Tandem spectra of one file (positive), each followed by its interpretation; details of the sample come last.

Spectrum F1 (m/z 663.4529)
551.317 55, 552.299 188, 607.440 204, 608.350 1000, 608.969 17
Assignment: The ion is C42H64O4P+. This scan alone may not settle the call. Some main peaks are unassigned, so the spectrum may be mixed. RT = 21.0 min

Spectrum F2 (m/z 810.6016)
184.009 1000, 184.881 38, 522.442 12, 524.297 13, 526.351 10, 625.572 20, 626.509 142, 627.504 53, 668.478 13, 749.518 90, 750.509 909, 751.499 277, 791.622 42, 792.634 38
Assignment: Best ion formula, uncertain: C46H85NO8P+. This scan alone may not settle the call. Some main peaks are unassigned, so the spectrum may be mixed. RT = 21.2 min

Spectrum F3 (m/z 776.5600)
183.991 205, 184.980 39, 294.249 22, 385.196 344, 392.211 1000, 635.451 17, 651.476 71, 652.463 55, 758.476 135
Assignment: The ion is C45H79NO7P+. This scan alone may not settle the call. Confidence 0.97. RT = 21.3 min.
Annotated peaks: 392.211 C22H33O4P+•; 651.476 C38H68O6P+

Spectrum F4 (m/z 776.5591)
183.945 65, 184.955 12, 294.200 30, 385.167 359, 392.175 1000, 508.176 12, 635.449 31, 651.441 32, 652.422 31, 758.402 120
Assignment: Tentatively the lipid PE 40:5 (C45H80NO8P, [M+H-H2O]+). Confidence 0.53. RT = 21.5 min.
Annotated peaks: 392.175 C21H29O5P+•

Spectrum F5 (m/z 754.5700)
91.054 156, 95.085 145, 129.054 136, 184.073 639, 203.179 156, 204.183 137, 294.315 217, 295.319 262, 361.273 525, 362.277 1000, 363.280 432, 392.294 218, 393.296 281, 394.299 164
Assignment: Fragments with one fitting formula: 129.054 C6H9O3+, 95.085 C7H11+, 91.054 C7H7+. Possible markers: 91.054 (benzyl or tropylium). RT = 21.8 min

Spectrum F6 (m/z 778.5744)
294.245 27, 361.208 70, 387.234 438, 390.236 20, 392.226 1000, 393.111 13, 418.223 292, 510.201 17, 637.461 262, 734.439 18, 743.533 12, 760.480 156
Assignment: The ion is C45H81NO7P+. Likely class: Glycerophospholipids. This scan alone may not settle the call. Confidence 0.97. RT = 21.8 min.
Annotated peaks: 637.461 C37H66O6P+

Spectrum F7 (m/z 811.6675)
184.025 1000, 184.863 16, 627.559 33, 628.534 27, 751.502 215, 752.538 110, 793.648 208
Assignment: Best ion formula, uncertain: C47H92N2O6P+. This scan alone may not settle the call. RT = 22.2 min

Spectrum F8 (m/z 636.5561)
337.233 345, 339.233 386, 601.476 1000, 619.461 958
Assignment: Best ion formula, uncertain: C39H74NO5+. This scan alone may not settle the call. Some main peaks are unassigned, so the spectrum may be mixed. RT = 22.3 min

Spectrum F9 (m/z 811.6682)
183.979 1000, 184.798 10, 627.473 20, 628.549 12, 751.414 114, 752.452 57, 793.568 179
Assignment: Ion C47H92N2O6P+, likely [M+H]+ of C47H91N2O6P; structure open. Likely class: Sphingolipids. This scan alone may not settle the call. Confidence 0.76. RT = 22.3 min

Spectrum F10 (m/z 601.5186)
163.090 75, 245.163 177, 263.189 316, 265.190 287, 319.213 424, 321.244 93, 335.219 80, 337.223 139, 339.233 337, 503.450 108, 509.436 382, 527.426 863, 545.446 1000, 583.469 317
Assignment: Best ion formula, uncertain: C39H69O4+. This scan alone may not settle the call. Some main peaks are unassigned, so the spectrum may be mixed. RT = 22.3 min

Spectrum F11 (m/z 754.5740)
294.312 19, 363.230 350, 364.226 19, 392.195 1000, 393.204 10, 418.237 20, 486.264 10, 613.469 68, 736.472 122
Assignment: Best ion formula, uncertain: C43H81NO7P+. Confidence 0.72. RT = 22.4 min.
Annotated peaks: 363.230 C18H36O5P+

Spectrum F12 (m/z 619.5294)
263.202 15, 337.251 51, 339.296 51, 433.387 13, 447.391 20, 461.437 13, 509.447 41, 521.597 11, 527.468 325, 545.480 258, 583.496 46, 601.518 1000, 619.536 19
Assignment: Ion C39H71O5+, likely [M+H]+ of C39H70O5; structure open. This scan alone may not settle the call. Confidence 0.79. RT = 22.4 min.
Annotated peaks: 527.468 C32H63O5+ (loss of C7H8); 601.518 C39H69O4+ (loss of H2O); 619.536 precursor

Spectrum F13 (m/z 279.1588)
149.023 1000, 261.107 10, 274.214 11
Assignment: Ion C16H23O4+, likely [M+H]+ of C16H22O4; structure open. Likely class: Benzene and substituted derivatives. Confidence 0.83. RT = 22.4 min.
Candidates for C16H22O4 [M+H]+, with the chance of each: Dibutyl phthalate, CCCCOC(=O)c1ccccc1C(=O)OCCCC, p=27%; Diisobutyl phthalate, CC(C)COC(=O)c1ccccc1C(=O)OCC(C)C, p=6%; Octyl hydrogen phthalate, CCCCCCCCOC(=O)c1ccccc1C(=O)O, p=6%; none of these, p=61%
Annotated peaks: 149.023 C8H5O3+

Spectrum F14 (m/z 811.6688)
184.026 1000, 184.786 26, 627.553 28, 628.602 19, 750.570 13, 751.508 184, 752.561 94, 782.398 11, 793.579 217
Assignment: Best ion formula, uncertain: C47H92N2O6P+. This scan alone may not settle the call. RT = 22.5 min

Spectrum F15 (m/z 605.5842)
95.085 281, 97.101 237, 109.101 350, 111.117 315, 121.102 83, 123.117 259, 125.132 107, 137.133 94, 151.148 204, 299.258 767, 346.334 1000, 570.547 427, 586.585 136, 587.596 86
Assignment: Losses from the precursor: H2O + NH3 to 570.547. Fragments with one fitting formula: 151.148 C11H19+, 137.133 C10H17+, 125.132 C9H17+, 123.117 C9H15+, 121.102 C9H13+, 111.117 C8H15+, 109.101 C8H13+, 97.101 C7H13+, 95.085 C7H11+. RT = 22.5 min

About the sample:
Organism: Homo sapiens
Acquired on: LTQ Velos ETD
Method: LC-MS/MS lipidomics, positive mode
Material: blood plasma
Clinical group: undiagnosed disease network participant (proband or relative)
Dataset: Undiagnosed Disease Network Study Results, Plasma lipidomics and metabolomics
